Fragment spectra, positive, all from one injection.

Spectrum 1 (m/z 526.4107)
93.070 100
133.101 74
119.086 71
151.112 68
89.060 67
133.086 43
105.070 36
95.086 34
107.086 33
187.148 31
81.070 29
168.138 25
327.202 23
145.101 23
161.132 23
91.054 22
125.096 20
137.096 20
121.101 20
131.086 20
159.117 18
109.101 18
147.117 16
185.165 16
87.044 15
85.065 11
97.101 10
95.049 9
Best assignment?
Best ion formula, uncertain: C30H56NO6+. This scan alone may not settle the call. RT 11.5 min.
Annotated peaks: 81.070 C6H9+ | 85.065 C5H9O+ | 87.044 C4H7O2+ | 91.054 C7H7+ | 93.070 C7H9+ | 95.049 C6H7O+ | 95.086 C7H11+ | 97.101 C7H13+ | 105.070 C8H9+ | 107.086 C8H11+ | 109.101 C8H13+ | 119.086 C9H11+ | 121.101 C9H13+ | 125.096 C8H13O+ | 131.086 C10H11+ | 133.101 C10H13+ | 137.096 C9H13O+ | 145.101 C11H13+ | 147.117 C11H15+ | 151.112 C10H15O+ | 159.117 C12H15+ | 161.132 C12H17+ | 168.138 C10H18NO+ | 187.148 C14H19+

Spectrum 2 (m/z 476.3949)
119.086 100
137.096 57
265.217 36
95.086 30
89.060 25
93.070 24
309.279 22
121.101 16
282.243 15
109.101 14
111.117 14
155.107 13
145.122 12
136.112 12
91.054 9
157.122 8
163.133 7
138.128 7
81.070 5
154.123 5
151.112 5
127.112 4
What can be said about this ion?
Best ion formula, uncertain: C26H54NO6+. This ion alone may not settle the call. RT 11.6 min.
Annotated peaks: 81.070 C6H9+ | 91.054 C7H7+ | 93.070 C7H9+ | 95.086 C7H11+ | 109.101 C8H13+ | 111.117 C8H15+ | 119.086 C9H11+ | 121.101 C9H13+ | 127.112 C8H15O+ | 136.112 C9H14N+ | 137.096 C9H13O+ | 138.128 C9H16N+ | 145.122 C8H17O2+ | 151.112 C10H15O+ | 154.123 C9H16NO+ | 155.107 C9H15O2+ | 157.122 C9H17O2+ | 163.133 C8H19O3+

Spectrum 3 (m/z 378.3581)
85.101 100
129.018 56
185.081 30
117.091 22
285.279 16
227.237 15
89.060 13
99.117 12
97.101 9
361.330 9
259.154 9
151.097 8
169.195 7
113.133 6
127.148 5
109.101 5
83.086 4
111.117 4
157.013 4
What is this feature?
[M+NH4]+ of C21H44O4; a weak lead is 2-[2-(2-pentadecoxyethoxy)ethoxy]ethanol, CCCCCCCCCCCCCCCOCCOCCOCCO or something close to it. This scan alone may not settle the call. RT 11.8 min.
Annotated peaks: 83.086 C6H11+ | 85.101 C6H13+ | 97.101 C7H13+ | 99.117 C7H15+ | 109.101 C8H13+ | 111.117 C8H15+ | 113.133 C8H17+ | 117.091 C6H13O2+ | 127.148 C9H19+ | 151.097 C6H15O4+ | 169.195 C12H25+ | 285.279 C18H37O2+
Chance of each structure for C21H44O4 [M+NH4]+: 2-[2-(2-pentadecoxyethoxy)ethoxy]ethanol, CCCCCCCCCCCCCCCOCCOCCOCCO 0.23 | not listed 0.77

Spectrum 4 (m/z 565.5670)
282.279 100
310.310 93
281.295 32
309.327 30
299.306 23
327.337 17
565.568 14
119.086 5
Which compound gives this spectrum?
Likely N-[2-(hexadecanoylamino)ethyl]octadecanamide, CCCCCCCCCCCCCCCCCC(=O)NCCNC(=O)CCCCCCCCCCCCCCC or a close isomer (C36H72N2O2, [M+H]+). Class: Fatty Acyls. RT 12.0 min.
Annotated peaks: 119.086 C9H11+ | 281.295 C18H37N2+ | 282.279 C18H36NO+ | 299.306 C18H39N2O+ | 309.327 C20H41N2+ | 310.310 C20H40NO+ | 327.337 C20H43N2O+ | 565.568 precursor
Chance of each structure for C36H72N2O2 [M+H]+: N-[2-(hexadecanoylamino)ethyl]octadecanamide, CCCCCCCCCCCCCCCCCC(=O)NCCNC(=O)CCCCCCCCCCCCCCC 0.73 | not listed 0.27

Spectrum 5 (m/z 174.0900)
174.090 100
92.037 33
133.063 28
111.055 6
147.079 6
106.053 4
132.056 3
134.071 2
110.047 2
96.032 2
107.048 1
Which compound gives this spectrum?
Losses from the precursor: HCN to 147.079. Low-mass fragments fit 134.071 C7H8N3+, 132.056 C7H6N3+. RT 11.7 min.

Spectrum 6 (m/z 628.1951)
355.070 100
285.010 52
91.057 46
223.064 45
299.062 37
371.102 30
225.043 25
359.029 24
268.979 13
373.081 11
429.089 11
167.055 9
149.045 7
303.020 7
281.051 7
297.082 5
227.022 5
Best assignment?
Reads as siloxane background ion. RT 11.7 min.

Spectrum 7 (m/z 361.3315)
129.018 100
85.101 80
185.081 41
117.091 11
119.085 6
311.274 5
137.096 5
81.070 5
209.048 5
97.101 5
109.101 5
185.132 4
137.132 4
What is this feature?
Likely formula C21H44O4 ([M+H]+, ion C21H45O4+). RT 11.8 min.

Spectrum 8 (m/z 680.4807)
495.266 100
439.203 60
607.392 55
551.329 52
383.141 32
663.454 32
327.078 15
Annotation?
Likely Tris(2,4-di-tert-butylphenyl)phosphate, CC(C)(C)c1ccc(OP(=O)(Oc2ccc(C(C)(C)C)cc2C(C)(C)C)Oc2ccc(C(C)(C)C)cc2C(C)(C)C)c(C(C)(C)C)c1 (C42H63O4P, [M+NH4]+). Class: Organic phosphoric acids and derivatives. RT 11.9 min.
Annotated peaks: 327.078 C18H16O4P+ | 383.141 C22H24O4P+ | 439.203 C26H32O4P+ | 495.266 C30H40O4P+ | 551.329 C34H48O4P+ | 607.392 C38H56O4P+ | 663.454 C42H64O4P+
Chance of each structure for C42H63O4P [M+NH4]+: Tris(2,4-di-tert-butylphenyl)phosphate, CC(C)(C)c1ccc(OP(=O)(Oc2ccc(C(C)(C)C)cc2C(C)(C)C)Oc2ccc(C(C)(C)C)cc2C(C)(C)C)c(C(C)(C)C)c1 0.84 | not listed 0.16

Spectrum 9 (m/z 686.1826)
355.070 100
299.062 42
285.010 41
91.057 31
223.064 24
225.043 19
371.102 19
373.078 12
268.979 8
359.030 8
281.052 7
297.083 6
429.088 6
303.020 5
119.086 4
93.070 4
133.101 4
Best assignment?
Reads as siloxane background ion. RT 11.5 min.

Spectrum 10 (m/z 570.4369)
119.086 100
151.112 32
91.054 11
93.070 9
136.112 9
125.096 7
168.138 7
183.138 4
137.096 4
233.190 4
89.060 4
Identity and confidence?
Tentative formulas, best first: C32H60NO7+ (score 0.89, explains 97%). Assuming C32H60NO7+: main product ions: 233.190 C16H25O+, 183.138 C11H19O2+, 168.138 C10H18NO+, 151.112 C10H15O+, 137.096 C9H13O+, 125.096 C8H13O+, 119.086 C9H11+, 93.070 C7H9+, 91.054 C7H7+. RT 11.5 min.

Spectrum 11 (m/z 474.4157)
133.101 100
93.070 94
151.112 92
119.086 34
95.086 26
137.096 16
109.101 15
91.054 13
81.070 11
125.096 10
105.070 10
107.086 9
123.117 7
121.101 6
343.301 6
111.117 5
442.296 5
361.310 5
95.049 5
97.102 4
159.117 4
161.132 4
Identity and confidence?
Tentative formulas, best first: C27H56NO5+ (score 0.84, explains 92%). If right, neutral C27H52O5, [M+NH4]+. Assuming C27H56NO5+: assigned ions: 361.310 C24H41O2+, 161.132 C12H17+, 159.117 C12H15+, 151.112 C10H15O+, 137.096 C9H13O+, 133.101 C10H13+, 125.096 C8H13O+, 123.117 C9H15+, 121.101 C9H13+, 119.086 C9H11+, 111.117 C8H15+, 109.101 C8H13+, 107.086 C8H11+, 105.070 C8H9+, 97.102 C7H13+, 95.086 C7H11+, 95.049 C6H7O+, 93.070 C7H9+, 91.054 C7H7+, 81.070 C6H9+. RT 11.8 min.

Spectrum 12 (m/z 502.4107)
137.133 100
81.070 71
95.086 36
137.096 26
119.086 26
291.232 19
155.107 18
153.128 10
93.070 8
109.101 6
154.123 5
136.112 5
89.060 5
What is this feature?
Best ion formula, uncertain: C28H56NO6+. RT 12.0 min.
Annotated peaks: 81.070 C6H9+ | 93.070 C7H9+ | 95.086 C7H11+ | 109.101 C8H13+ | 119.086 C9H11+ | 137.096 C9H13O+ | 137.133 C10H17+ | 153.128 C10H17O+ | 154.123 C9H16NO+ | 155.107 C9H15O2+

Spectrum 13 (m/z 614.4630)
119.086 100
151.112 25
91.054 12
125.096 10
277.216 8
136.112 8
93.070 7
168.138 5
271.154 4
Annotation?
Likely formula C34H60O8 ([M+NH4]+, ion C34H64NO8+). This scan alone may not settle the call. RT 11.5 min.
Annotated peaks: 91.054 C7H7+ | 93.070 C7H9+ | 119.086 C9H11+ | 125.096 C8H13O+ | 151.112 C10H15O+ | 168.138 C10H18NO+ | 271.154 C14H23O5+ | 277.216 C18H29O2+

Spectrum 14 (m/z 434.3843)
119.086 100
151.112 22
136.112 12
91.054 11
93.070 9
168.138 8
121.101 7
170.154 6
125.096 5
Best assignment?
Likely formula C24H48O5 ([M+NH4]+, ion C24H52NO5+). Class: Fatty Acyls. This scan alone may not settle the call. RT 12.0 min.
Annotated peaks: 91.054 C7H7+ | 93.070 C7H9+ | 119.086 C9H11+ | 121.101 C9H13+ | 125.096 C8H13O+ | 151.112 C10H15O+ | 168.138 C10H18NO+ | 170.154 C10H20NO+
Chance of each structure for C24H48O5 [M+NH4]+: 2-[2-(2-hydroxyethoxy)ethoxy]ethyl octadecanoate, CCCCCCCCCCCCCCCCCC(=O)OCCOCCOCCO 0.27 | 2-[2-(2-hydroxyethoxy)ethoxy]ethyl 16-methylheptadecanoate, CC(C)CCCCCCCCCCCCCCC(=O)OCCOCCOCCO 0.09 | not listed 0.64

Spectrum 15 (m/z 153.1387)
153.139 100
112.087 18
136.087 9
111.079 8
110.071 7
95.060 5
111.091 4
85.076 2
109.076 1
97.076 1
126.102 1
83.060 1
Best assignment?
Best ion formula, uncertain: C9H17N2+. The call may need more than this one scan. RT 12.1 min.

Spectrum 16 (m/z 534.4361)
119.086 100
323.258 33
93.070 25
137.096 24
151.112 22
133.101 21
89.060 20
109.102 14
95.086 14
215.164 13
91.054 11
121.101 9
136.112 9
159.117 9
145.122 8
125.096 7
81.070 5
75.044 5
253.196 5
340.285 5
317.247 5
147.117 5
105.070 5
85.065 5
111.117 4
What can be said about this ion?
Best ion formula, uncertain: C29H60NO7+. This ion alone may not settle the call. RT 11.9 min.
Annotated peaks: 75.044 C3H7O2+ | 81.070 C6H9+ | 85.065 C5H9O+ | 91.054 C7H7+ | 93.070 C7H9+ | 95.086 C7H11+ | 105.070 C8H9+ | 109.102 C8H13+ | 111.117 C8H15+ | 119.086 C9H11+ | 121.101 C9H13+ | 125.096 C8H13O+ | 133.101 C10H13+ | 136.112 C9H14N+ | 137.096 C9H13O+ | 145.122 C8H17O2+ | 147.117 C11H15+ | 151.112 C10H15O+ | 159.117 C12H15+ | 215.164 C12H23O3+

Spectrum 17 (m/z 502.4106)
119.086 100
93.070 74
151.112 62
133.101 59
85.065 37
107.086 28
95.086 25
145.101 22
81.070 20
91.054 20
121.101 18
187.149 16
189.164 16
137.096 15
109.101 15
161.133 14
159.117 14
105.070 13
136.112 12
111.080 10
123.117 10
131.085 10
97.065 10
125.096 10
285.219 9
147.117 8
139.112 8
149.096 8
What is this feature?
Ion formula C28H56NO6+; adduct and structure open. This scan alone may not settle the call. RT 11.6 min.
Annotated peaks: 81.070 C6H9+ | 85.065 C5H9O+ | 91.054 C7H7+ | 93.070 C7H9+ | 95.086 C7H11+ | 97.065 C6H9O+ | 105.070 C8H9+ | 107.086 C8H11+ | 109.101 C8H13+ | 111.080 C7H11O+ | 119.086 C9H11+ | 121.101 C9H13+ | 123.117 C9H15+ | 125.096 C8H13O+ | 131.085 C10H11+ | 133.101 C10H13+ | 137.096 C9H13O+ | 139.112 C9H15O+ | 145.101 C11H13+ | 147.117 C11H15+ | 149.096 C10H13O+ | 151.112 C10H15O+ | 159.117 C12H15+ | 161.133 C12H17+ | 187.149 C14H19+ | 189.164 C14H21+

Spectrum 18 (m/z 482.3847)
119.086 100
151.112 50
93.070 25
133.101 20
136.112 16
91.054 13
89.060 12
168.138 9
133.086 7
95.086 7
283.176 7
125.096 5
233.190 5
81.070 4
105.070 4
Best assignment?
Best ion formula, uncertain: C28H52NO5+. This ion alone may not settle the call. RT 11.7 min.
Annotated peaks: 81.070 C6H9+ | 91.054 C7H7+ | 93.070 C7H9+ | 95.086 C7H11+ | 105.070 C8H9+ | 119.086 C9H11+ | 125.096 C8H13O+ | 133.101 C10H13+ | 136.112 C9H14N+ | 151.112 C10H15O+ | 168.138 C10H18NO+ | 233.190 C16H25O+

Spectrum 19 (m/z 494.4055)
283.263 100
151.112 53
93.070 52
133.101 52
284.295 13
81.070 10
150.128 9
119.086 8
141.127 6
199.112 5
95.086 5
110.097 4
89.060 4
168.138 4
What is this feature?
Ion formula C26H56NO7+; adduct and structure open. Class: Fatty Acyls. This scan alone may not settle the call. RT 11.6 min.
Annotated peaks: 81.070 C6H9+ | 93.070 C7H9+ | 95.086 C7H11+ | 119.086 C9H11+ | 133.101 C10H13+ | 141.127 C9H17O+ | 150.128 C10H16N+ | 151.112 C10H15O+ | 168.138 C10H18NO+ | 199.112 C14H15O+ | 284.295 C18H38NO+

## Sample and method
Source given for the study: environmental samples
MS platform: Q Exactive
Study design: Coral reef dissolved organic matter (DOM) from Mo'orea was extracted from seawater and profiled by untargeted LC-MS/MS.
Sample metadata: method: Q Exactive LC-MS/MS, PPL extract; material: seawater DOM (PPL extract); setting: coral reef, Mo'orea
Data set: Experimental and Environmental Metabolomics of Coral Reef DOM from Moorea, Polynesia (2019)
